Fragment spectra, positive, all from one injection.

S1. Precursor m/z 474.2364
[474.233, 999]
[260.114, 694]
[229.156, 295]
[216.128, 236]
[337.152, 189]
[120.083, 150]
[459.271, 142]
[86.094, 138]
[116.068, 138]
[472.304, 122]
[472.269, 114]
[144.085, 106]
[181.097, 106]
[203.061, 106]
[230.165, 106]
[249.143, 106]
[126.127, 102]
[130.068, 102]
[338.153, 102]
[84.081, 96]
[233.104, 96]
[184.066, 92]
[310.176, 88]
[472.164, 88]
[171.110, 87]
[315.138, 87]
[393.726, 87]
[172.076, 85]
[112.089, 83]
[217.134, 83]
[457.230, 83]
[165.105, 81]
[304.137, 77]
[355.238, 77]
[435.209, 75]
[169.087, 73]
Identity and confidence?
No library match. No formula scored well. Small ions: 126.127 C8H16N+, 84.081 C5H10N+. RT = 2.8 min

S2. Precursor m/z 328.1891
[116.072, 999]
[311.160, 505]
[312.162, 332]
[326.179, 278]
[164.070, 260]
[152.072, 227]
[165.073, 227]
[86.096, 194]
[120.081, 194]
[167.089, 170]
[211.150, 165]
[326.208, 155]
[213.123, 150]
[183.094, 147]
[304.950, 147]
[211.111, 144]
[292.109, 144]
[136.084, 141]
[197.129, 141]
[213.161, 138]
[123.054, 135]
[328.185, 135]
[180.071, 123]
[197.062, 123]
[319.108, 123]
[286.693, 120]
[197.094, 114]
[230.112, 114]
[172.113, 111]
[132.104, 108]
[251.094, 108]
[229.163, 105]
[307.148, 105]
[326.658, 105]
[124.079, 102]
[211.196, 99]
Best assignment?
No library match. No formula scored well. Small ions: 116.072 C5H10NO2+, 86.096 C5H12N+. RT = 2.8 min

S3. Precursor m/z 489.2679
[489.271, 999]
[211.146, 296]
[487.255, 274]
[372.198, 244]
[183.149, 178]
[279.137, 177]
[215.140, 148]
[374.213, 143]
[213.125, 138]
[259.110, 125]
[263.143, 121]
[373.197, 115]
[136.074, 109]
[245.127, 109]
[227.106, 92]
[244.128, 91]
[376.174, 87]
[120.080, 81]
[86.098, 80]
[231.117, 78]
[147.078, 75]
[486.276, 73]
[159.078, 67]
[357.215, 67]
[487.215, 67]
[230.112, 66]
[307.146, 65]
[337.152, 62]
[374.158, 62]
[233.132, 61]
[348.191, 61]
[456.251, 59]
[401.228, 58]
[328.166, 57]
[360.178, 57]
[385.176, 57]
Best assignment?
Ion formula probably C25H37N4O6+. This spectrum alone may not be enough to confirm it. (p = 0.62). RT = 2.8 min.
Peak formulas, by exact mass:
  86.098: C5H12N+
  120.080: C8H10N+
  147.078: C5H11N2O3+
  159.078: C6H11N2O3+
  183.149: C10H19N2O+
  211.146: C11H19N2O2+
  213.125: C10H17N2O3+
  215.140: C10H19N2O3+
  230.112: C9H16N3O4+
  231.117: C18H15+
  233.132: C18H17+
  244.128: C10H18N3O4+
  328.166: C18H22N3O3+
  337.152: C15H21N4O5+
  348.191: C18H26N3O4+
  360.178: C20H26NO5+
  373.197: C24H25N2O2+
  374.158: C20H24NO6+
  376.174: C20H26NO6+
  385.176: C21H25N2O5+
  489.271: precursor

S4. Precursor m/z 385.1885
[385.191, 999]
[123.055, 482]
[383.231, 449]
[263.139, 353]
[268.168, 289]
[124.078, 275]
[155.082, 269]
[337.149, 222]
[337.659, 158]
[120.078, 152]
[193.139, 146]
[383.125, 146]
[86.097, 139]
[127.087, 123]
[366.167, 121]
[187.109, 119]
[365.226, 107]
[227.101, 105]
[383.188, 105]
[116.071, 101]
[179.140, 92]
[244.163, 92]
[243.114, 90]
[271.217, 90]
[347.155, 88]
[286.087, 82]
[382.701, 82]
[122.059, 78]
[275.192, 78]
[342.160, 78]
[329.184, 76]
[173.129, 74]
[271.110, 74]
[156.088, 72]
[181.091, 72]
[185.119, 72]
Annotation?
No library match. No formula scored well. Small ions: 116.071 C5H10NO2+, 86.097 C5H12N+. RT = 2.8 min

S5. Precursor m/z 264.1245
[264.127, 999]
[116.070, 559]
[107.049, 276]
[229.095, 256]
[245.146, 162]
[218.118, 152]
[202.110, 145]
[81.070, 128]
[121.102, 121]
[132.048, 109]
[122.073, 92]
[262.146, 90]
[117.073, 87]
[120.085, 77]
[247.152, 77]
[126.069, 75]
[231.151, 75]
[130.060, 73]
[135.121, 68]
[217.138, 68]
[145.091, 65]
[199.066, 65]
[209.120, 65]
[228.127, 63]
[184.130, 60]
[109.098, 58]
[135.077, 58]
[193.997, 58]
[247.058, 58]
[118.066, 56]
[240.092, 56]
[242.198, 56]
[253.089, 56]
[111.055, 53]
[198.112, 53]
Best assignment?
C14H18NO4+; most likely C14H17NO4 as [M+H]+. No structure assigned. RT = 2.9 min

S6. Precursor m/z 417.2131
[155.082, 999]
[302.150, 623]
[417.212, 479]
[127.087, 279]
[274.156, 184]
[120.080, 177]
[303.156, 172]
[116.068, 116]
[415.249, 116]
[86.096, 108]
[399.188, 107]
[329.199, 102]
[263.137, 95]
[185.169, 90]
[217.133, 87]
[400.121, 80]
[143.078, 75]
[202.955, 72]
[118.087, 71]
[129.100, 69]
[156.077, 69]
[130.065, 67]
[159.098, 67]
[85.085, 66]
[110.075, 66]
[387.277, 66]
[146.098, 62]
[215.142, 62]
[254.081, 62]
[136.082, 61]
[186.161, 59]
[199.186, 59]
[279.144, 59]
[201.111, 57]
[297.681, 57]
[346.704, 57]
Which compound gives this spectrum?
Ion formula probably C21H29N4O5+. (p = 0.58). RT = 2.9 min.
Chance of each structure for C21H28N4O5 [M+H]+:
  NCC(=O)N1CCCC1C(=O)NC(Cc1ccccc1)C(=O)N1CCCC1C(=O)O (in silico): 0.08
  NC(Cc1ccccc1)C(=O)N1CCCC1C(=O)NCC(=O)N1CCCC1C(=O)O: 0.03
  CC=C(NC(=O)C(C)N)C(=O)NC(Cc1ccccc1)C(=O)N1CCCC1C(=O)O (in silico): 0.03
  something else: 0.86
Peak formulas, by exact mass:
  86.096: C5H12N+
  118.087: C5H12NO2+
  120.080: C8H10N+
  127.087: C6H11N2O+
  130.065: C9H8N+
  146.098: C10H12N+
  155.082: C7H11N2O2+
  156.077: C6H10N3O2+
  186.161: C9H20N3O+
  217.133: C13H17N2O+
  263.137: C9H19N4O5+
  274.156: C15H20N3O2+
  279.144: C13H19N4O3+
  302.150: C16H20N3O3+
  329.199: C18H25N4O2+
  417.212: precursor

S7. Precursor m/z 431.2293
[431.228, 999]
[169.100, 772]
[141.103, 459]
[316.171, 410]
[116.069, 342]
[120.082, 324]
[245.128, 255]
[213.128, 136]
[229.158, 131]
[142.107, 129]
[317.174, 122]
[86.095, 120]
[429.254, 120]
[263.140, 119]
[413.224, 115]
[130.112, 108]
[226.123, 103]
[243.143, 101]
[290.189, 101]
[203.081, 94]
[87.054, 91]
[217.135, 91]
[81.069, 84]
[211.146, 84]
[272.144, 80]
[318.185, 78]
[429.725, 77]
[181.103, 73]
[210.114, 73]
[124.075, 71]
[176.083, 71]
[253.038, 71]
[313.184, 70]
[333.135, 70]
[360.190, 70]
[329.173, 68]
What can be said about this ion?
C22H31N4O5+; most likely C22H30N4O5 as [M+H]+. No structure assigned. This scan alone may not settle the call. (p = 0.81). RT = 2.9 min.
Chance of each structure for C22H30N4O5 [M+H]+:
  CC(N)C(=O)N1CCCC1C(=O)NC(Cc1ccccc1)C(=O)N1CCCC1C(=O)O (in silico): 0.07
  CC(NC(=O)C1CCCN1)C(=O)NC(Cc1ccccc1)C(=O)N1CCCC1C(=O)O (in silico): 0.03
  something else: 0.90
Peak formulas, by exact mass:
  81.069: C6H9+
  86.095: C5H12N+
  120.082: C8H10N+
  124.075: C7H10NO+
  141.103: C7H13N2O+
  169.100: C8H13N2O2+
  176.083: C9H10N3O+
  181.103: C14H13+
  203.081: C11H11N2O2+
  210.114: C11H16NO3+
  211.146: C11H19N2O2+
  213.128: C15H17O+
  217.135: C13H17N2O+
  226.123: C15H16NO+
  263.140: C14H19N2O3+
  272.144: C20H18N+
  313.184: C20H25O3+
  329.173: C20H25O4+
  333.135: C19H17N4O2+
  360.190: C19H26N3O4+
  413.224: C22H29N4O4+
  431.228: precursor

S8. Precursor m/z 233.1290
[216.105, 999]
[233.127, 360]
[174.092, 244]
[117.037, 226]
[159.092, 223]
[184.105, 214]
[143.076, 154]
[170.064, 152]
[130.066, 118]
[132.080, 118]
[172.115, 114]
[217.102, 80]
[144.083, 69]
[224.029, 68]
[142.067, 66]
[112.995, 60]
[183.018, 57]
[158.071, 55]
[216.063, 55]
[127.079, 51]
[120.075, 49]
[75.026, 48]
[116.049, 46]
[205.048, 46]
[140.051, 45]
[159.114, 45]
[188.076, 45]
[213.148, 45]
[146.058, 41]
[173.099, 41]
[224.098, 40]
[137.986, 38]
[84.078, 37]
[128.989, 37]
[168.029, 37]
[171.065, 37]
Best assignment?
[M+H]+ of C13H16N2O2; best candidate, uncertain: Tryptophan ethyl ester, CCOC(=O)C(N)Cc1c[nH]c2ccccc12. This scan alone may not settle the call. (p = 0.61). RT = 2.9 min.
Chance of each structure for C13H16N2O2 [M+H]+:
  Tryptophan ethyl ester, CCOC(=O)C(N)Cc1c[nH]c2ccccc12: 0.61
  something else: 0.39
Peak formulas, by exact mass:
  116.049: C8H6N+
  130.066: C9H8N+
  132.080: C9H10N+
  140.051: C10H6N+
  142.067: C10H8N+
  159.092: C10H11N2+
  173.099: C12H13O+
  174.092: C11H12NO+
  216.105: C13H14NO2+
  233.127: precursor

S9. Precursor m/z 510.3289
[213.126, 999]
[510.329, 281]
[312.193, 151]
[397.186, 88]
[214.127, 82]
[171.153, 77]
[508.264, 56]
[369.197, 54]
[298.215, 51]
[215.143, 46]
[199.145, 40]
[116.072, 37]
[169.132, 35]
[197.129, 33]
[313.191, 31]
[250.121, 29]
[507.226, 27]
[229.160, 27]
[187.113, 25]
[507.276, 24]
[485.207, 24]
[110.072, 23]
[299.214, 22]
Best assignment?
[M+H]+ of C25H43N5O6; probably CC(C)C(N)C(=O)NC(C(=O)NC(C(=O)N1CCCC1C(=O)N1CCCC1C(=O)O)C(C)C)C(C)C or a near isomer. (p = 0.74). RT = 2.9 min.
Chance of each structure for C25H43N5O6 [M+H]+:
  CC(C)C(N)C(=O)NC(C(=O)NC(C(=O)N1CCCC1C(=O)N1CCCC1C(=O)O)C(C)C)C(C)C: 0.74
  something else: 0.26
Peak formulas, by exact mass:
  199.145: C10H19N2O2+
  213.126: C10H17N2O3+
  215.143: C15H19O+
  312.193: C15H26N3O4+
  510.329: precursor

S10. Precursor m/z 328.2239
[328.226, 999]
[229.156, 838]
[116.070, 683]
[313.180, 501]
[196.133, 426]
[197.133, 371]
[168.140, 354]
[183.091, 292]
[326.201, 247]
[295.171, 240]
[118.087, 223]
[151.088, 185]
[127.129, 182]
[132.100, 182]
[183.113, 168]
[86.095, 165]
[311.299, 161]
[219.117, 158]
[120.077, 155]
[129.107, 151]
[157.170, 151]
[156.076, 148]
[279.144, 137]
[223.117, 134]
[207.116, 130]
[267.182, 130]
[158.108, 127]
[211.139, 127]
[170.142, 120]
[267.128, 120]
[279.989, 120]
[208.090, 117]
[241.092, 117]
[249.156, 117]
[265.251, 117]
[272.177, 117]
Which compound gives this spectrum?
Ion formula probably C16H30N3O4+. This scan alone may not settle the call. (p = 0.77). RT = 2.9 min.
Chance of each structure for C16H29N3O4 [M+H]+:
  CCC(C)C(NC(=O)C1CCCN1C(=O)C(N)C(C)C)C(=O)O: 0.22
  Diprotin B, CC(C)CC(NC(=O)C1CCCN1C(=O)C(N)C(C)C)C(=O)O: 0.11
  Val-Ile-Pro, CCC(C)C(NC(=O)C(N)C(C)C)C(=O)N1CCCC1C(=O)O: 0.05
  Val-Leu-Pro, CC(C)CC(NC(=O)C(N)C(C)C)C(=O)N1CCCC1C(=O)O: 0.04
  something else: 0.58
Peak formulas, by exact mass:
  86.095: C5H12N+
  116.070: C5H10NO2+
  118.087: C5H12NO2+
  120.077: C3H10N3O2+
  151.088: C8H11N2O+
  156.076: C6H10N3O2+
  157.170: C9H21N2+
  168.140: C10H18NO+
  183.113: C9H15N2O2+
  196.133: C11H18NO2+
  197.133: C15H17+
  229.156: C11H21N2O3+
  328.226: precursor

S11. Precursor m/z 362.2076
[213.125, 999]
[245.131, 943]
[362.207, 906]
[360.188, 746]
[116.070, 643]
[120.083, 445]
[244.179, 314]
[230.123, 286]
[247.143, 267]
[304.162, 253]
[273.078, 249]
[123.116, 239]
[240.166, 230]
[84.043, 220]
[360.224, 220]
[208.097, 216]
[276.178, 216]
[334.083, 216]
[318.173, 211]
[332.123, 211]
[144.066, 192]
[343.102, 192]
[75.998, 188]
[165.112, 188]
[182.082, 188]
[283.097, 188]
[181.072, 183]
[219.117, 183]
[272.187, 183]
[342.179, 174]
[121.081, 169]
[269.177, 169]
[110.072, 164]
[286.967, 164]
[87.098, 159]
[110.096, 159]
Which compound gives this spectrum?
C19H28N3O4+; most likely C19H27N3O4 as [M+H]+. No structure assigned. This scan alone may not settle the call. (p = 0.87). RT = 2.9 min.
Peak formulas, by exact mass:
  84.043: C4H6NO+
  110.072: C5H8N3+
  110.096: C7H12N+
  116.070: C5H10NO2+
  123.116: C9H15+
  144.066: C6H10NO3+
  165.112: C7H17O4+
  182.082: C9H12NO3+
  208.097: C11H14NO3+
  213.125: C10H17N2O3+
  219.117: C17H15+
  245.131: C14H17N2O2+
  247.143: C14H19N2O2+
  269.177: C15H25O4+
  318.173: C18H24NO4+
  362.207: precursor

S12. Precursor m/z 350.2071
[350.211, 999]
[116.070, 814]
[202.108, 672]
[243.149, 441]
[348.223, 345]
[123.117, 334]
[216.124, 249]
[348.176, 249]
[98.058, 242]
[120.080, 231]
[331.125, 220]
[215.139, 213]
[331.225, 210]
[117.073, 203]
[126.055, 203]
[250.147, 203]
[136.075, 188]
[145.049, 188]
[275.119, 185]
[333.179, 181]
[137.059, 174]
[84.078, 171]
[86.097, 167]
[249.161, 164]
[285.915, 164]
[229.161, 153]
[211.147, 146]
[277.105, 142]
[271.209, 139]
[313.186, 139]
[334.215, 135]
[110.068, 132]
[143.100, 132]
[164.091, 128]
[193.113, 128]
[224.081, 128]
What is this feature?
C18H28N3O4+; most likely C18H27N3O4 as [M+H]+. No structure assigned. This scan alone may not settle the call. (p = 0.72). RT = 2.9 min.
Chance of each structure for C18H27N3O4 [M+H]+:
  Ala-Leu-Phe, CC(C)CC(NC(=O)C(C)N)C(=O)NC(Cc1ccccc1)C(=O)O: 0.16
  Leu-Ala-Phe, CC(C)CC(N)C(=O)NC(C)C(=O)NC(Cc1ccccc1)C(=O)O: 0.13
  Ala-Ile-Phe, CCC(C)C(NC(=O)C(C)N)C(=O)NC(Cc1ccccc1)C(=O)O: 0.04
  something else: 0.67
Peak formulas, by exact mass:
  86.097: C5H12N+
  116.070: C5H10NO2+
  120.080: C8H10N+
  123.117: C9H15+
  126.055: C6H8NO2+
  136.075: C8H10NO+
  145.049: C6H9O4+
  164.091: C6H14NO4+
  202.108: C9H16NO4+
  215.139: C10H19N2O3+
  216.124: C10H18NO4+
  229.161: C16H21O+
  243.149: C15H19N2O+
  249.161: C14H21N2O2+
  250.147: C14H20NO3+
  333.179: C18H25N2O4+
  350.211: precursor

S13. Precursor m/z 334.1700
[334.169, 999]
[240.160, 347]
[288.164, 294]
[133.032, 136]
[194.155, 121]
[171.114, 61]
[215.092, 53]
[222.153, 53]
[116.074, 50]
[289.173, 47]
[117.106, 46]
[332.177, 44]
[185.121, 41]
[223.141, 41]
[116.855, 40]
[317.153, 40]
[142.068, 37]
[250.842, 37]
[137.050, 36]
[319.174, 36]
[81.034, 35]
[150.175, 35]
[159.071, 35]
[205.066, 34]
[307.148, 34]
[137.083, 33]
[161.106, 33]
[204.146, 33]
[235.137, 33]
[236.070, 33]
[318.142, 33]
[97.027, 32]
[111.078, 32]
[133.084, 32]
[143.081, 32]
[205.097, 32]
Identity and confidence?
C15H28NO5S+; most likely C15H27NO5S as [M+H]+. No structure assigned. This scan alone may not settle the call. (p = 0.86). RT = 3.0 min.
Chance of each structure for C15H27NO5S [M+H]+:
  CSCCC(NC(=O)CCCCCCCCC(=O)O)C(=O)O (in silico): 0.13
  something else: 0.87
Peak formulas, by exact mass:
  81.034: C5H5O+
  133.032: C5H9O2S+
  142.068: C7H12NS+
  194.155: C12H20NO+
  222.153: C10H24NO2S+
  235.137: C11H23O3S+
  240.160: C13H22NO3+
  288.164: C14H26NO3S+
  334.169: precursor

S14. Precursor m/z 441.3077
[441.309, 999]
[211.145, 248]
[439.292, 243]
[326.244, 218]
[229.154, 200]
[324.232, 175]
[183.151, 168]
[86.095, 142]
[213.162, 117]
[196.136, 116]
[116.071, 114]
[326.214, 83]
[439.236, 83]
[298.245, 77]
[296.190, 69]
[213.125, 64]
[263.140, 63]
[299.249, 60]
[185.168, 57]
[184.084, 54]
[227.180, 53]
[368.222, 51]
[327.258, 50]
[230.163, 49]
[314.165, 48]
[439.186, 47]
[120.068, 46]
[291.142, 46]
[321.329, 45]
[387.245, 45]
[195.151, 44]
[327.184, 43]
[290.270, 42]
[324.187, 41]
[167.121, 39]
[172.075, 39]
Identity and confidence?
C22H41N4O5+; most likely C22H40N4O5 as [M+H]+. No structure assigned. This scan alone may not settle the call. (p = 0.87). RT = 3.0 min.
Peak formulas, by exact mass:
  86.095: C5H12N+
  116.071: C5H10NO2+
  183.151: C10H19N2O+
  195.151: C11H19N2O+
  211.145: C11H19N2O2+
  213.125: C10H17N2O3+
  213.162: C11H21N2O2+
  227.180: C17H23+
  229.154: C11H21N2O3+
  290.270: C16H36NO3+
  299.249: C20H31N2+
  321.329: C21H41N2+
  326.214: C21H28NO2+
  326.244: C17H32N3O3+
  368.222: C18H30N3O5+
  441.309: precursor

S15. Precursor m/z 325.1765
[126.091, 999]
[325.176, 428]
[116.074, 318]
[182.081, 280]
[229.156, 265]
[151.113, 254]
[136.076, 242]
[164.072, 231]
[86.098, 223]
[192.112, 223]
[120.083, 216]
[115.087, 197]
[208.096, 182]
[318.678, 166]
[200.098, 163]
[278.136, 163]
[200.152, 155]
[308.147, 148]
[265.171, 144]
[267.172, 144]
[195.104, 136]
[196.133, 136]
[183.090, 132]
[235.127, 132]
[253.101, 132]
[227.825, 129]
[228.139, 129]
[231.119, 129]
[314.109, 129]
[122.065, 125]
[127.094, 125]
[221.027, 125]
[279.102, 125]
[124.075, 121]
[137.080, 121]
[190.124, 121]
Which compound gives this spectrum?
Ion formula probably C16H25N2O5+. This spectrum alone may not be enough to confirm it. (p = 0.71). RT = 3.0 min.
Peak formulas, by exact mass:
  86.098: C5H12N+
  115.087: C5H11N2O+
  124.075: C7H10NO+
  126.091: C7H12NO+
  136.076: C8H10NO+
  151.113: C10H15O+
  164.072: C9H10NO2+
  182.081: C9H12NO3+
  190.124: C12H16NO+
  195.104: C11H15O3+
  196.133: C11H18NO2+
  208.096: C11H14NO3+
  228.139: C15H18NO+
  229.156: C11H21N2O3+
  267.172: C14H23N2O3+
  308.147: C16H22NO5+
  325.176: precursor

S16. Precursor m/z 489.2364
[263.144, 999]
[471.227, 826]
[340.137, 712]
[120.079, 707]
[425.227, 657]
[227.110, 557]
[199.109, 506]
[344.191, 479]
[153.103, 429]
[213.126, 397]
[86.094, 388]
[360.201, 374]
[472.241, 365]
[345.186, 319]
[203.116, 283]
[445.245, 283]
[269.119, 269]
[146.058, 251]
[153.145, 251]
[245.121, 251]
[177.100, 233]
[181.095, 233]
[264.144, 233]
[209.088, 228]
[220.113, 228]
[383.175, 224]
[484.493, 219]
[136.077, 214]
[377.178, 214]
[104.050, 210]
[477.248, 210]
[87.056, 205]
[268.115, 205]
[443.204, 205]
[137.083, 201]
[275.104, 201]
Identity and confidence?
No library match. No formula scored well. Neutral losses: H2O to 471.227, CO2 to 445.245. Small ions: 104.050 C7H6N+, 87.056 C3H7N2O+. RT = 3.0 min

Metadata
Species: Mus musculus
Acquired on: maXis
Sample metadata: method: reverse phase C18, ESI positive, maXis Impact HD; material: feces; antibiotics: none; health: NASH, obese, no IgM; strain: C57Bl/6; time: 11 months; treatment: high-fat diet; extract: ethanol-water (9:1)
Data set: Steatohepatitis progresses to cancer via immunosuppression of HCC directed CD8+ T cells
